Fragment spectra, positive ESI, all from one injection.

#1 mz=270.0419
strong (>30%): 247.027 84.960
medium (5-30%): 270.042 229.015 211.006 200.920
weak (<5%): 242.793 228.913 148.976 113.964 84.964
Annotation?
Likely metal adduct ion. tR 1.1 min.

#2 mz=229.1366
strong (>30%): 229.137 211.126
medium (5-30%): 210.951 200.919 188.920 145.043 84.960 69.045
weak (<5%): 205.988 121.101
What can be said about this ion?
Precursor loses H2O to 211.126. Peaks explained: 211.126 C11H19N2S+, 145.043 C5H9N2OS+, 69.045 C3H5N2+. Tentative composition C11H21N2OS+. tR 0.8 min.

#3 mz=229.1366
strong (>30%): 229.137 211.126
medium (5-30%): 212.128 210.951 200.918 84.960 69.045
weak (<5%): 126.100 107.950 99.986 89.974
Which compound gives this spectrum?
Precursor loses H2O to 211.126. Formula candidates: C11H21N2OS+ (score 0.61, explains 37%). Top candidate: [M+H]+ of C11H20N2OS. If C11H21N2OS+: peaks explained: 211.126 C11H19N2S+, 69.045 C3H5N2+. tR 1.8 min.

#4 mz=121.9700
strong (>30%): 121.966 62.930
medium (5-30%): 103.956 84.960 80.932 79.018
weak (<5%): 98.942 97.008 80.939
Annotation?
Likely inorganic or metal-containing ion. tR 0.2 min.

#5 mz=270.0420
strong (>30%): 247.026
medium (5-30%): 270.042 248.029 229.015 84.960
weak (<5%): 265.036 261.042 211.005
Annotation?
Likely metal adduct ion. tR 1.6 min.

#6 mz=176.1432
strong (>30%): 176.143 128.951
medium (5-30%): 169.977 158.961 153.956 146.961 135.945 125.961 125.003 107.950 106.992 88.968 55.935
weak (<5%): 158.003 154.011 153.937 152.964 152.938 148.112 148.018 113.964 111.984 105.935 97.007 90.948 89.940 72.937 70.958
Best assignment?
Precursor loses C2H4 to 148.112. By mass alone: 148.112 C10H14N+. tR 1.8 min.

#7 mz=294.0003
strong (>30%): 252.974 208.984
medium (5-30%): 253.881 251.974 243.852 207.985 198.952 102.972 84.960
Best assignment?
Likely inorganic or metal-containing ion. tR 0.2 min.

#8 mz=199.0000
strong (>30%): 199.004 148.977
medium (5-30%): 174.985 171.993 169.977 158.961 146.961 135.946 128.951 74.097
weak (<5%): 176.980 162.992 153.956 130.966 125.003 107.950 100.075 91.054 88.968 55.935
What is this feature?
Likely inorganic or metal-containing ion. tR 1.8 min.

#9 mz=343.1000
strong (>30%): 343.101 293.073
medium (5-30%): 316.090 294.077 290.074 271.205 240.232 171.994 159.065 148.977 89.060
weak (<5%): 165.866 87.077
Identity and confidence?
Precursor loses HCN to 316.090. By mass alone: 89.060 C4H9O2+. tR 1.8 min.

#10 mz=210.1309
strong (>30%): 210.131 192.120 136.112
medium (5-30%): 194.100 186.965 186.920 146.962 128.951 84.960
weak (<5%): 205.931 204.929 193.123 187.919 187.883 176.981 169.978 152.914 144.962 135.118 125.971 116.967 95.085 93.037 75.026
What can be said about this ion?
Precursor loses H2O to 192.120. By mass alone: 136.112 C9H14N+. tR 0.2 min.

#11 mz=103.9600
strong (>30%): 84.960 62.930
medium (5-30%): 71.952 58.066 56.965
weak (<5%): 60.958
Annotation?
Likely inorganic or metal-containing ion. tR 1.1 min.

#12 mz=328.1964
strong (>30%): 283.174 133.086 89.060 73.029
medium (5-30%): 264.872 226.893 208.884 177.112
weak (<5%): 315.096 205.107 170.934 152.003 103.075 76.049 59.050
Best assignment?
Precursor loses CH3NO to 283.174. Fragment formulas: 89.060 C4H9O2+, 73.029 C3H5O2+. Likely O=COCCOCCOCCOCCOCCOCCO (C13H26O8, [M+NH4]+). Likely class: Carboxylic acids and derivatives. tR 1.2 min.
Chance of each structure for C13H26O8 [M+NH4]+: O=COCCOCCOCCOCCOCCOCCO, p=0.74; other, p=0.26

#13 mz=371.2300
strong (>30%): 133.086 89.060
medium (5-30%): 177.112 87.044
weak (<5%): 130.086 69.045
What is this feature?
By mass alone: 133.086 C6H13O3+, 89.060 C4H9O2+, 87.044 C4H7O2+. Possible markers: 133.086 (polyethylene glycol unit), 89.060 (polyethylene glycol unit). tR 1.9 min.

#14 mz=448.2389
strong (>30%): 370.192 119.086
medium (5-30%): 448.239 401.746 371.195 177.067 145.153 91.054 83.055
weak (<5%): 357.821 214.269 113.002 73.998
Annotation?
Precursor loses C6H6 to 370.192. By mass alone: 119.086 C9H11+, 91.054 C7H7+. tR 0.1 min.

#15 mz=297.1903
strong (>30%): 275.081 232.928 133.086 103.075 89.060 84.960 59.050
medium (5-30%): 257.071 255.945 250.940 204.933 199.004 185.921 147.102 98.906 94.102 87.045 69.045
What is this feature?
Tentative composition C13H29O7+. tR 1.8 min.

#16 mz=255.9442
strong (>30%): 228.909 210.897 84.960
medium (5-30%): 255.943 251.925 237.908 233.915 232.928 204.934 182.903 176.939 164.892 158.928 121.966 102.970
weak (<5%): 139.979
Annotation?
Likely inorganic or metal-containing ion. tR 0.4 min.

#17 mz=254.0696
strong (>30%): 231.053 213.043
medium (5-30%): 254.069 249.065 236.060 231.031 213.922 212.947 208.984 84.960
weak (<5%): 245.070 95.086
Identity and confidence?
Likely metal adduct ion. tR 1.8 min.

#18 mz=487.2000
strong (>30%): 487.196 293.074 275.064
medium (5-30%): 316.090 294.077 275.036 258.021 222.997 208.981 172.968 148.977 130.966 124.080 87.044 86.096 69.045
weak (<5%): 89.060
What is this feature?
By mass alone: 89.060 C4H9O2+, 87.044 C4H7O2+, 86.096 C5H12N+, 69.045 C3H5N2+. tR 1.8 min.

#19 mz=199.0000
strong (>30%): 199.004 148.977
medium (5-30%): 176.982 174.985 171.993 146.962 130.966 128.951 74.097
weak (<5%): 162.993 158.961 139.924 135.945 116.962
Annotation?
Likely inorganic or metal-containing ion. tR 0.2 min.

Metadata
Mass spectrometer: Q Exactive
Run type: blank
Method: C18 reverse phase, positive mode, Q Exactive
Study: ONR Primary - plasma
